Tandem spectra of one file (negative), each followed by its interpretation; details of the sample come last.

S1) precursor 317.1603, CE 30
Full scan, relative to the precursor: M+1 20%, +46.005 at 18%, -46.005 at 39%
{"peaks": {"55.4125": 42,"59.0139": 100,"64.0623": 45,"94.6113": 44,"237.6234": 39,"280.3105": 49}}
Tentative composition C15H25O7-. This scan alone may not settle the call. Much of the strong signal is not assigned to this ion. tR 21.6 min.

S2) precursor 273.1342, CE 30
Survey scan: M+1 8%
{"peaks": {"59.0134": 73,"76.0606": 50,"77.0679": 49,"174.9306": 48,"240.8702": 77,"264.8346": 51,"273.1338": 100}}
Tentative composition C13H21O6-. This scan alone may not settle the call. Much of the strong signal is not assigned to this ion. tR 21.6 min.

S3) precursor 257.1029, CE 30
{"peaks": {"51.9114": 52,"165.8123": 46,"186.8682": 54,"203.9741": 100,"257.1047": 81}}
The ion is C12H17O6-. This scan alone may not settle the call. The spectrum may be mixed. tR 21.6 min.

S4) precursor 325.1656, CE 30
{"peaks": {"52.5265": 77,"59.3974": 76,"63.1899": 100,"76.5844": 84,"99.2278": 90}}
Tentative composition C17H25O6-. This scan alone may not settle the call. The spectrum may be mixed. tR 21.6 min.

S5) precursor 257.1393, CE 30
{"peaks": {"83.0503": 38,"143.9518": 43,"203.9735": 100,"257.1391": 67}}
The ion is C13H21O5-. This scan alone may not settle the call. The spectrum may be mixed. tR 21.6 min.

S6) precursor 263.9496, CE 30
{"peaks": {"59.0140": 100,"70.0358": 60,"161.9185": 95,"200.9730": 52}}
Reads as inorganic or metal-containing ion. This scan alone may not settle the call. Confidence 0.78. tR 21.7 min.

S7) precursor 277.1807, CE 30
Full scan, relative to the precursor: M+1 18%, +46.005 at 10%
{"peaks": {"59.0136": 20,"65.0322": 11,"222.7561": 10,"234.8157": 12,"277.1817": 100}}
The ion is C17H25O3-. tR 21.7 min.

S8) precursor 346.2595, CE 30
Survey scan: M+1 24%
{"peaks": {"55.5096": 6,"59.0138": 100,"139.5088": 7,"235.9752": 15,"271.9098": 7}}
The ion is C18H36NO5-. Confidence 0.98. tR 21.7 min.
Peak formulas, by exact mass: 59.0138 C2H3O2-

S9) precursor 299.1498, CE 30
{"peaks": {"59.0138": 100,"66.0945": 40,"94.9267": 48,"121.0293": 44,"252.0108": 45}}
Tentative composition C15H23O6-. This scan alone may not settle the call. Confidence 0.73. The spectrum may be mixed. tR 21.7 min.
Peak formulas, by exact mass: 59.0138 C2H3O2-; 121.0293 C7H5O2-

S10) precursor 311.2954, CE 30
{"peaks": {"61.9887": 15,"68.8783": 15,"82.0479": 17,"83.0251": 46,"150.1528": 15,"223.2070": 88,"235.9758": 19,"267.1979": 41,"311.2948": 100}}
Tentative composition C20H39O2-. The spectrum may be mixed. tR 21.7 min.

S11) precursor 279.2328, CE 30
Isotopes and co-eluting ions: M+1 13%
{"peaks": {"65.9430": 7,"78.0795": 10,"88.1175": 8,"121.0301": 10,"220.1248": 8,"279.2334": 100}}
The ion is C18H31O2-. This scan alone may not settle the call. tR 21.7 min.

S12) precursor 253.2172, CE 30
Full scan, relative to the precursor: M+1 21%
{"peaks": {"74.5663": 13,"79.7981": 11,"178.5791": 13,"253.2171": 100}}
Tentative composition C16H29O2-. This scan alone may not settle the call. tR 21.7 min.

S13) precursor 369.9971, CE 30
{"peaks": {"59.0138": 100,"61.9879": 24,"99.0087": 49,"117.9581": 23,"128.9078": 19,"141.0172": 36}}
Tentative composition C13H6F6NO3S-. This scan alone may not settle the call. Confidence 0.88. The spectrum may be mixed. tR 21.7 min.
Peak formulas, by exact mass: 59.0138 C2H3O2-

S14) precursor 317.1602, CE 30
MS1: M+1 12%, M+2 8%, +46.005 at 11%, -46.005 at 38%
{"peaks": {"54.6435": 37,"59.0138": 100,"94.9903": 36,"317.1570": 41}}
Tentative composition C15H25O7-. This scan alone may not settle the call. Confidence 0.82. tR 21.7 min.
Peak formulas, by exact mass: 59.0138 C2H3O2-; 317.1570 precursor

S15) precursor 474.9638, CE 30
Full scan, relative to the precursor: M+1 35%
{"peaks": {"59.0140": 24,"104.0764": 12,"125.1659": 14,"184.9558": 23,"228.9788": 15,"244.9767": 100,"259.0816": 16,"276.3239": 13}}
Reads as inorganic or metal-containing ion. This scan alone may not settle the call. Confidence 0.78. tR 21.7 min.

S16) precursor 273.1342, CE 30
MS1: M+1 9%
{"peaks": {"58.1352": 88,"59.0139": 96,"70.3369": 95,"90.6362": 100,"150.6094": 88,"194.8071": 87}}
Tentative composition C13H21O6-. This scan alone may not settle the call. Much of the strong signal is not assigned to this ion. tR 21.7 min.

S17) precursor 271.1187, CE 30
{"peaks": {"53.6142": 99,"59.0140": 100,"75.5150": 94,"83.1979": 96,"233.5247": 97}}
The ion is C13H19O6-. This scan alone may not settle the call. Much of the strong signal is not assigned to this ion. The spectrum may be mixed. tR 21.7 min.

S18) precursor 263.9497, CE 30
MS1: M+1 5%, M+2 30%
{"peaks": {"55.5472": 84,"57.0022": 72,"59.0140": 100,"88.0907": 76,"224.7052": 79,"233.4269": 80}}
Reads as inorganic or metal-containing ion. This scan alone may not settle the call. Confidence 0.78. tR 21.7 min.

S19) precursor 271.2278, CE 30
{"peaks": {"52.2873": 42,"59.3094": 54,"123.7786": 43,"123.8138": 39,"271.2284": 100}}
Tentative composition C16H31O3-. Another ion of the same compound would help confirm this. Much of the strong signal is not assigned to this ion. The spectrum may be mixed. tR 21.8 min.

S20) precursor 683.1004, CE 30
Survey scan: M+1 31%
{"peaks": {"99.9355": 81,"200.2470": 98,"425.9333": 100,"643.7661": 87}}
Reads as inorganic or metal-containing ion. Confidence 0.65. tR 21.8 min.

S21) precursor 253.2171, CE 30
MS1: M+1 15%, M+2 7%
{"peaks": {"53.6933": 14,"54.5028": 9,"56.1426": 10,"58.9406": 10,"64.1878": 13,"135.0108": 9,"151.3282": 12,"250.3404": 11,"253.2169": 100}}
The ion is C16H29O2-. This scan alone may not settle the call. tR 21.8 min.

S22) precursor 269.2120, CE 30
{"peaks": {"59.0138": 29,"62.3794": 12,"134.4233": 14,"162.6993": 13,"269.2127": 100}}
Tentative composition C16H29O3-. This scan alone may not settle the call. The spectrum may be mixed. tR 21.8 min.

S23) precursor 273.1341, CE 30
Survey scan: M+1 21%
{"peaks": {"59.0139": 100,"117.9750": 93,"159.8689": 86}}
Tentative composition C13H21O6-. This scan alone may not settle the call. Much of the strong signal is not assigned to this ion. tR 21.8 min.

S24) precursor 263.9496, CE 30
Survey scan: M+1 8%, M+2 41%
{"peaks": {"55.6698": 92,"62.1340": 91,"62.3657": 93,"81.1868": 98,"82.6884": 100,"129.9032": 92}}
Reads as inorganic or metal-containing ion. This scan alone may not settle the call. Confidence 0.78. tR 21.8 min.

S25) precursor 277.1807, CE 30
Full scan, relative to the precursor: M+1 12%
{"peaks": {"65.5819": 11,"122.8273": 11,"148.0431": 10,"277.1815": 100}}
Tentative composition C17H25O3-. This scan alone may not settle the call. tR 21.8 min.

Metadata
Organism or sample type: Caenorhabditis elegans
MS platform: Thermo Orbitrap ID-X Tribrid
Preparation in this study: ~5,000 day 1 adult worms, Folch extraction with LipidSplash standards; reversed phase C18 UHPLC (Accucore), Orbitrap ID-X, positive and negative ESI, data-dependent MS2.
Genotype: osm-8(dr170) mutant
Material: whole worms (day 1 adults)
Medium: NGM plates with OP50, 51 mM NaCl
Method: negative mode lipidomics, C18
Time: day 1 adult
Project: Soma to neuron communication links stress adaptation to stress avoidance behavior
